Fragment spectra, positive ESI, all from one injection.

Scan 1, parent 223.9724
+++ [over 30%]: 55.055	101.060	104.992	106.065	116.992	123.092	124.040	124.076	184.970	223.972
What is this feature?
Formula: undetermined. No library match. Retention time: 0.3 min.

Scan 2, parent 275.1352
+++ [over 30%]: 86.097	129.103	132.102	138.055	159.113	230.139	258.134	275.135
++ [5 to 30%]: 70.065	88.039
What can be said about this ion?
Small ions: 159.113 C7H15N2O2+, 138.055 C7H8NO2+, 132.102 C6H14NO2+, 129.103 C6H13N2O+, 88.039 C3H6NO2+, 86.097 C5H12N+, 70.065 C4H8N+. Possible markers: 86.097 (leucine or isoleucine immonium), 70.065 (proline immonium). Formula: undetermined. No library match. Retention time: 0.3 min.

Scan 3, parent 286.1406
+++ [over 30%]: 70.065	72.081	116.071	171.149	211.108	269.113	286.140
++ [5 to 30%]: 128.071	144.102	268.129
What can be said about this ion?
Ion formula probably C12H20N3O5+. Retention time: 0.4 min.
Peaks: 286.140 C12H20N3O5+ (precursor); 269.113 C12H17N2O5+ (NH3 lost); 268.129 C12H18N3O4+ (H2O lost); 211.108 C10H15N2O3+ (C2H5NO2 lost); 171.149 C9H19N2O+; 144.102 C7H14NO2+; 128.071 C6H10NO2+; 116.071 C5H10NO2+; 72.081 C4H10N+; 70.065 C4H8N+

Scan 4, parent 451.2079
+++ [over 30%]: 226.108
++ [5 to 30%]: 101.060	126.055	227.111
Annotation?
Possibly a dimer of the ion at 226.108. Small ions: 126.055 C6H8NO2+, 101.060 C5H9O2+. Formula: undetermined. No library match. Retention time: 0.7 min.

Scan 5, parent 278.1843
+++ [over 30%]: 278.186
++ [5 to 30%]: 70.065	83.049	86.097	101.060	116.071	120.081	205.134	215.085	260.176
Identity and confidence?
Small ions: 116.071 C5H10NO2+, 101.060 C5H9O2+, 86.097 C5H12N+, 83.049 C5H7O+, 70.065 C4H8N+. Possible markers: 86.097 (leucine or isoleucine immonium), 70.065 (proline immonium). Formula: undetermined. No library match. Retention time: 1.2 min.

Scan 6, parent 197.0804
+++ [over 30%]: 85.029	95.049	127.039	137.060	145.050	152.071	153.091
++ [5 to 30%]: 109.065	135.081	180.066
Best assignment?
Mass differences fit CO2 to 153.091, C2H4O2 to 137.060. Small ions: 153.091 C9H13O2+, 152.071 C8H10NO2+, 145.050 C6H9O4+, 137.060 C8H9O2+, 135.081 C9H11O+, 127.039 C6H7O3+, 109.065 C7H9O+, 95.049 C6H7O+, 85.029 C4H5O2+. Formula: undetermined. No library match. Retention time: 1.3 min.

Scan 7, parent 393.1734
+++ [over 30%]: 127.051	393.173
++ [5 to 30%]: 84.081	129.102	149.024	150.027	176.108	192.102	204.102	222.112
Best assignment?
Small ions: 129.102 C6H13N2O+, 127.051 C5H7N2O2+, 84.081 C5H10N+. Possible markers: 84.081 (lysine or pipecolate immonium). Formula: undetermined. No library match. Retention time: 1.3 min.

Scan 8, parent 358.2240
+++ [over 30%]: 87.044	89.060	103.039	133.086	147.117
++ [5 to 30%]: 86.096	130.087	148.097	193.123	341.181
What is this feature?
Small ions: 148.097 C6H14NO3+, 147.117 C11H15+, 133.086 C6H13O3+, 130.087 C6H12NO2+, 103.039 C4H7O3+, 89.060 C4H9O2+, 87.044 C4H7O2+, 86.096 C5H12N+. Possible markers: 133.086 (polyethylene glycol unit), 89.060 (polyethylene glycol unit), 86.096 (leucine or isoleucine immonium). Formula: undetermined. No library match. Retention time: 2.2 min.

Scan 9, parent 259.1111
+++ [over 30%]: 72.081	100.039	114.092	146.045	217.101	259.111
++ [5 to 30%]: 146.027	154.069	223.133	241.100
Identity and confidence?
Mass differences fit H2O to 241.100, C2H2O to 217.101. Small ions: 114.092 C6H12NO+, 100.039 C4H6NO2+, 72.081 C4H10N+. Formula: undetermined. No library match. Retention time: 2.3 min.

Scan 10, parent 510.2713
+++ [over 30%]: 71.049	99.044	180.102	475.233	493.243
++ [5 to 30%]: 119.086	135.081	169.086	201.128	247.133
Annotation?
Small ions: 135.081 C9H11O+, 119.086 C9H11+, 99.044 C5H7O2+, 71.049 C4H7O+. Tentative formulas, best first: C26H40NO9+ (score 0.23, explains 92%). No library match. Retention time: 3.3 min.

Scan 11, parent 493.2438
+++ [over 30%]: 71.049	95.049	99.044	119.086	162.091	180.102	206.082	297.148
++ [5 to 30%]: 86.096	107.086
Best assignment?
Small ions: 119.086 C9H11+, 107.086 C8H11+, 99.044 C5H7O2+, 95.049 C6H7O+, 86.096 C5H12N+, 71.049 C4H7O+. Possible markers: 86.096 (leucine or isoleucine immonium). Tentative formulas, best first: C27H33N4O5+ (score 0.15, explains 100%). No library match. Retention time: 3.3 min.

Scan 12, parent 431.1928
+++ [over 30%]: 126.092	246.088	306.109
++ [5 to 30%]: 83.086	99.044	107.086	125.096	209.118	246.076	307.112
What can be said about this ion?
Ion formula probably C21H27N4O6+. Retention time: 3.3 min.
Peaks: 306.109 C14H16N3O5+; 246.088 C12H12N3O3+; 246.076 C13H12NO4+; 209.118 C12H17O3+; 126.092 C7H12NO+; 125.096 C8H13O+; 107.086 C8H11+; 99.044 C5H7O2+; 83.086 C6H11+

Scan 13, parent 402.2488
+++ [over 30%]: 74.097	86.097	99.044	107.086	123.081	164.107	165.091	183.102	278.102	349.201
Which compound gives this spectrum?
Composition C20H36NO7+; not identified further. Retention time: 3.5 min.
Peaks: 349.201 C20H29O5+ (2 H2O + NH3 lost); 183.102 C10H15O3+; 165.091 C10H13O2+; 164.107 C10H14NO+; 123.081 C8H11O+; 107.086 C8H11+; 99.044 C5H7O2+

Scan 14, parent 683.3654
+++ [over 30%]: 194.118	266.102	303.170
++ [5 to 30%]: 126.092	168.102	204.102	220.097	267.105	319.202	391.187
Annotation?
Small ions: 126.092 C7H12NO+. Tentative formulas, best first: C36H51N4O9+ (score 0.13, explains 100%). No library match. Retention time: 3.8 min.

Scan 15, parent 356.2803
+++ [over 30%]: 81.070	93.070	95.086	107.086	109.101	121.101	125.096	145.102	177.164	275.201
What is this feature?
Ion formula probably C20H38NO4+. Retention time: 4.5 min.
Peaks: 275.201 C18H27O2+ (C2H11NO2 lost); 177.164 C13H21+; 145.102 C11H13+; 125.096 C8H13O+; 121.101 C9H13+; 109.101 C8H13+; 107.086 C8H11+; 95.086 C7H11+; 93.070 C7H9+; 81.070 C6H9+

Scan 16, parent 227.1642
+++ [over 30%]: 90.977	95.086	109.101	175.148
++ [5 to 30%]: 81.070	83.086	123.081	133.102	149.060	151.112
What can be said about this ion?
Composition C13H23O3+; not identified further. Retention time: 4.6 min.
Peaks: 151.112 C10H15O+ (C3H8O2 lost); 133.102 C10H13+ (C3H10O3 lost); 123.081 C8H11O+; 109.101 C8H13+; 95.086 C7H11+; 83.086 C6H11+; 81.070 C6H9+

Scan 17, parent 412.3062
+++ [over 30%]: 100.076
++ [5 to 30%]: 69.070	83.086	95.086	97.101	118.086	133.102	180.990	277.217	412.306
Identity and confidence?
Ion C23H42NO5+, likely [M+H]+ of C23H41NO5; structure open. Retention time: 4.9 min.
Peaks: 412.306 C23H42NO5+ (precursor); 277.217 C18H29O2+; 133.102 C10H13+; 118.086 C5H12NO2+; 100.076 C5H10NO+; 97.101 C7H13+; 95.086 C7H11+; 83.086 C6H11+; 69.070 C5H9+

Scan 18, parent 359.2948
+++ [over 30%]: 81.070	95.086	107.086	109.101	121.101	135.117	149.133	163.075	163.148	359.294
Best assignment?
Likely Lithocholic acid, CC(CCC(=O)O)C1CCC2C3CCC4CC(O)CCC4(C)C3CCC12C or a close isomer (C24H40O3, [M+H-H2O]+). Likely class: Steroids and steroid derivatives. Retention time: 6.7 min.
Structure candidates for C24H40O3 [M+H-H2O]+, most likely first: Lithocholic acid, CC(CCC(=O)O)C1CCC2C3CCC4CC(O)CCC4(C)C3CCC12C (0.30); CC(CCC(=O)O)C1CCC2C3CCC4CCCC(O)C4(C)C3CCC12C (0.04); 7alpha-Hydroxy-5beta-cholan-24-oic Acid, CC(CCC(=O)O)C1CCC2C3C(O)CC4CCCCC4(C)C3CCC12C (0.03); other (0.63)
Peaks: 359.294 C24H39O2+ (precursor); 163.148 C12H19+; 163.075 C10H11O2+; 149.133 C11H17+; 135.117 C10H15+; 121.101 C9H13+; 109.101 C8H13+; 107.086 C8H11+; 95.086 C7H11+; 81.070 C6H9+

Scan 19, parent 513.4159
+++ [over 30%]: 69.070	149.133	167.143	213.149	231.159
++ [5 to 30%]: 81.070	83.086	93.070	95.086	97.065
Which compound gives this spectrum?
Ion formula probably C30H57O6+. Retention time: 7.2 min.
Peaks: 231.159 C12H23O4+; 213.149 C12H21O3+; 167.143 C11H19O+; 149.133 C11H17+; 97.065 C6H9O+; 95.086 C7H11+; 93.070 C7H9+; 83.086 C6H11+; 81.070 C6H9+; 69.070 C5H9+

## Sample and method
Organism: Homo sapiens
Mass spectrometer: Q Exactive
Study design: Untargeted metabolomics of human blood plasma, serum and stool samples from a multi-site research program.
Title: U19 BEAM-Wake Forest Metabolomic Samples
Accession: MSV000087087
